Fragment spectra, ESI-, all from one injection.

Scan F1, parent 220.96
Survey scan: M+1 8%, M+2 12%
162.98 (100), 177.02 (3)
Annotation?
Ion formula probably C8H5Cl2O3-. The selected precursor is its M+2 isotope peak. Retention 2888 s. Collision energy 35.

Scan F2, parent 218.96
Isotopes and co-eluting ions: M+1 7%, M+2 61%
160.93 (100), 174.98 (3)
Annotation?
Ion formula probably C8H5Cl2O3-. A better scan would help confirm this. Retention 2889 s. Collision energy 35.

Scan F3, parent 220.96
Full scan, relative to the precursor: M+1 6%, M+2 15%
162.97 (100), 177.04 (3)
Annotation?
[M-H]- of C8H6Cl2O3; best candidate, uncertain: 2,4-Dichlorophenoxyacetic acid, O=C(O)COc1ccc(Cl)cc1Cl. The selected precursor is its M+2 isotope peak. (p = 0.67). Retention 2890 s. Collision energy 35.

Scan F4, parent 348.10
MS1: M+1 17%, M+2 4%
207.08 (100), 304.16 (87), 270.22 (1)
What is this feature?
Ion formula probably C16H18N3O4S-. A better scan would help confirm this. Retention 2890 s. Collision energy 35.

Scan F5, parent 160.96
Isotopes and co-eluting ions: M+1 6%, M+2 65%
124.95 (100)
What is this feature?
Ion formula probably C6H3Cl2O-. Possibly formed in the source. Retention 2891 s. Collision energy 35.

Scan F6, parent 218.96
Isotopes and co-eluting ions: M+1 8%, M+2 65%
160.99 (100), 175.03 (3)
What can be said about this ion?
Ion formula C8H5Cl2O3-; adduct and structure open. A better scan would help confirm this. Retention 2891 s. Collision energy 35.

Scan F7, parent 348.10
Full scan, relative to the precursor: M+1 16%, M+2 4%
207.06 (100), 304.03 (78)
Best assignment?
Tentatively Ampicillin, CC1(C)SC2C(NC(=O)C(N)c3ccccc3)C(=O)N2C1C(=O)O or a related isomer (C16H19N3O4S, [M-H]-). A better scan would help confirm this. (p = 0.56). Retention 2892 s. Collision energy 35.
Chance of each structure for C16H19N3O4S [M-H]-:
  Ampicillin, CC1(C)SC2C(NC(=O)C(N)c3ccccc3)C(=O)N2C1C(=O)O, p=0.56
  CC1(C)SC2CN(NC(=O)Cc3ccccc3)C(=O)N2C1C(=O)O, p=0.06
  Penicillin T, CC1(C)SC2C(NC(=O)Cc3ccc(N)cc3)C(=O)N2C1C(=O)O, p=0.06
  cephradine, CC1=C(C(=O)O)N2C(=O)C(NC(=O)C(N)C3=CCC=CC3)C2SC1, p=0.04
  none of these, p=0.28

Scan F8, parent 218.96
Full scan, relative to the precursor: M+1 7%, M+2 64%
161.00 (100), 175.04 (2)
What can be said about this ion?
Ion formula probably C8H5Cl2O3-. A better scan would help confirm this. Retention 2892 s. Collision energy 35.

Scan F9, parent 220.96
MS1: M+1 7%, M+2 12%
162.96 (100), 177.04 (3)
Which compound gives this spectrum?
Ion formula C8H5Cl2O3-; adduct and structure open. The selected precursor is its M+2 isotope peak. Retention 2893 s. Collision energy 35.

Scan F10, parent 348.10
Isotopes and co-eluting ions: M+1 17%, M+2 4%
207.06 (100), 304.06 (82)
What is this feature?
Tentatively Ampicillin, CC1(C)SC2C(NC(=O)C(N)c3ccccc3)C(=O)N2C1C(=O)O or a related isomer (C16H19N3O4S, [M-H]-). A better scan would help confirm this. (p = 0.56). Retention 2894 s. Collision energy 35.
Chance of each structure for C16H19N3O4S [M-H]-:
  Ampicillin, CC1(C)SC2C(NC(=O)C(N)c3ccccc3)C(=O)N2C1C(=O)O, p=0.56
  CC1(C)SC2CN(NC(=O)Cc3ccccc3)C(=O)N2C1C(=O)O, p=0.06
  Penicillin T, CC1(C)SC2C(NC(=O)Cc3ccc(N)cc3)C(=O)N2C1C(=O)O, p=0.06
  cephradine, CC1=C(C(=O)O)N2C(=O)C(NC(=O)C(N)C3=CCC=CC3)C2SC1, p=0.04
  none of these, p=0.28

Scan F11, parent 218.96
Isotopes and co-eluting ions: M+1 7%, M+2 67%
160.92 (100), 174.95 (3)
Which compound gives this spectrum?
Ion formula probably C8H5Cl2O3-. A better scan would help confirm this. Retention 2894 s. Collision energy 35.

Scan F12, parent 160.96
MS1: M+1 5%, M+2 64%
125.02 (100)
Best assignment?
Ion formula probably C6H3Cl2O-. Possibly formed in the source. Retention 2894 s. Collision energy 35.

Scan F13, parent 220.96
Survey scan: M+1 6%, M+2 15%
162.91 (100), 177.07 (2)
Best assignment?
Ion formula C8H5Cl2O3-; adduct and structure open. The selected precursor is its M+2 isotope peak. Retention 2895 s. Collision energy 35.

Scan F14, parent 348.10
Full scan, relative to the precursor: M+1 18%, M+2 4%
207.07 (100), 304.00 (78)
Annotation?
Tentatively Ampicillin, CC1(C)SC2C(NC(=O)C(N)c3ccccc3)C(=O)N2C1C(=O)O or a related isomer (C16H19N3O4S, [M-H]-). A better scan would help confirm this. (p = 0.68). Retention 2896 s. Collision energy 35.
Chance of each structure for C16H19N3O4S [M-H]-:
  Ampicillin, CC1(C)SC2C(NC(=O)C(N)c3ccccc3)C(=O)N2C1C(=O)O, p=0.68
  Penicillin T, CC1(C)SC2C(NC(=O)Cc3ccc(N)cc3)C(=O)N2C1C(=O)O, p=0.03
  none of these, p=0.29

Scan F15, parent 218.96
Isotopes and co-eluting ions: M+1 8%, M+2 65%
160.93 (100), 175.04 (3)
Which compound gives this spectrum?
Ion formula probably C8H5Cl2O3-. Retention 2896 s. Collision energy 35.

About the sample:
Listed for the study as a whole: Jatropha curcas, blank sample
Instrument: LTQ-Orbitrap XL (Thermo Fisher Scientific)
Sample metadata: tissue: fruit; dev stage: stage 1 (female flower-buds); isolate: KDRI2022_SE15_JC0001; organism: Jatropha curcas
Data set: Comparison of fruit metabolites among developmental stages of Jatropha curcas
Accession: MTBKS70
